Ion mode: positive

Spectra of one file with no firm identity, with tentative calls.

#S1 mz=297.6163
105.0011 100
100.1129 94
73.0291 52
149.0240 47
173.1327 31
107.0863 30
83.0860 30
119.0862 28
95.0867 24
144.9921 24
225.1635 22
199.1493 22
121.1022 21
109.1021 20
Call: Low-mass fragments fit 95.0867 C7H11+, 83.0860 C6H11+, 73.0291 C3H5O2+. No formula scored well. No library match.

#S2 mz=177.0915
83.0867 100
81.0705 92 C6H9+ loss of C5H4O2
95.0867 91 C7H11+ loss of C4H2O2
109.1025 76
121.1030 49
105.0700 45 C8H9+ loss of C3H4O2
Call: The ion is C11H13O2+. (p = 0.98)

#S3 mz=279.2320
95.0860 100 C7H11+ loss of C11H20O2
105.0706 52 C8H9+ loss of C10H22O2
173.1318 18
Call: Ion formula probably C18H31O2+. (p = 0.89).
Possible structures for C18H30O2 [M+H]+ (probability): 0.37 CC12CCC3C4CCC(O)CC4CCC3C1CCC2O | 0.04 CC12CCC3C4CCC(O)CC4CCC3C1CC(O)C2 | 0.59 not listed

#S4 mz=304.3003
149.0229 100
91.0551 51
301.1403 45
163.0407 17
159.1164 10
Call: Ion formula probably C21H38N+. Some main peaks are unassigned, so the spectrum may be mixed.

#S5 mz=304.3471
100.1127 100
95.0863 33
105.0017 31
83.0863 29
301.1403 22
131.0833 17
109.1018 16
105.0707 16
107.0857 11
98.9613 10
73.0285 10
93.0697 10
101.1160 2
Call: Low-mass fragments fit 100.1127 C6H14N+, 95.0863 C7H11+, 93.0697 C7H9+, 83.0863 C6H11+, 73.0285 C3H5O2+. No formula scored well. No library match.

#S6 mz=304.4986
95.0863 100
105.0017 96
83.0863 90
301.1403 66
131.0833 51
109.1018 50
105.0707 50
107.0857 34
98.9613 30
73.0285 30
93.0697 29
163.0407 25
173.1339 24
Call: Low-mass fragments fit 95.0863 C7H11+, 93.0697 C7H9+, 83.0863 C6H11+, 73.0285 C3H5O2+. No formula scored well. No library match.

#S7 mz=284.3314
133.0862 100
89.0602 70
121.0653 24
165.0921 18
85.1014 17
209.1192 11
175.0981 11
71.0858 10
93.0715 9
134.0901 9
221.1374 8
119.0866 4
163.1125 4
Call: Low-mass fragments fit 85.1014 C6H13+, 71.0858 C5H11+. No formula scored well. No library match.

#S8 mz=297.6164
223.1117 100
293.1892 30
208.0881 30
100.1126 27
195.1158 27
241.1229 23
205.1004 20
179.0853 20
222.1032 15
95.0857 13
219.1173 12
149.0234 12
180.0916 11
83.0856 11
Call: Low-mass fragments fit 95.0857 C7H11+, 83.0856 C6H11+. No formula scored well. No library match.

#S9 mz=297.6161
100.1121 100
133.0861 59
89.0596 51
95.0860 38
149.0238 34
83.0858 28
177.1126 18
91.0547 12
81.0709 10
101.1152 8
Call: Low-mass fragments fit 95.0860 C7H11+, 91.0547 C7H7+, 89.0596 C4H9O2+, 83.0858 C6H11+, 81.0709 C6H9+. No formula scored well. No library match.

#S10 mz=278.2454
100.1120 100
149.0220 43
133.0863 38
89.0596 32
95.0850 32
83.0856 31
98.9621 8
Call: Low-mass fragments fit 100.1120 C6H14N+, 95.0850 C7H11+, 89.0596 C4H9O2+, 83.0856 C6H11+. No formula scored well. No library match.

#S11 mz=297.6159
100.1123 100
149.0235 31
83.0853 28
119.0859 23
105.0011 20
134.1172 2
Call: Low-mass fragments fit 83.0853 C6H11+. No formula scored well. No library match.

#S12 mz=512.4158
473.3424 100
133.0860 76 C6H13O3+
89.0601 73 C4H9O2+
83.0856 57 C6H11+
311.2896 33
119.0844 24
301.1381 23
Call: Ion C26H58NO8+, likely [M+NH4]+ of C26H54O8; structure open. (p = 0.74).
Possible structures for C26H54O8 [M+NH4]+ (probability): 0.34 Dodecylheptaglycol, CCCCCCCCCCCCOCCOCCOCCOCCOCCOCCOCCO | 0.66 not listed

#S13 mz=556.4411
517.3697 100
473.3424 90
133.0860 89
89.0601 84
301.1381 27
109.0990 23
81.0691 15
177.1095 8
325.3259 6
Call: Ion formula probably C28H62NO9+.

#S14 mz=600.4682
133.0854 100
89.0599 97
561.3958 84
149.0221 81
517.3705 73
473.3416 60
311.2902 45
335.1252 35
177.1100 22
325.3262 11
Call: Tentatively Polidocanol, CCCCCCCCCCCCOCCOCCOCCOCCOCCOCCOCCOCCOCCO or a related isomer (C30H62O10, [M+NH4]+). Some main peaks are unassigned, so the spectrum may be mixed.

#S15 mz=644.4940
100.1122 100
605.4234 46
133.0854 42 C6H13O3+
89.0599 41 C4H9O2+
561.3958 35
517.3705 31
311.2902 19
575.4113 16
335.1252 15
81.0696 13 C6H9+
109.1001 10
177.1100 9
325.3262 5
101.1161 2
Call: Ion formula probably C32H70NO11+. (p = 0.77)
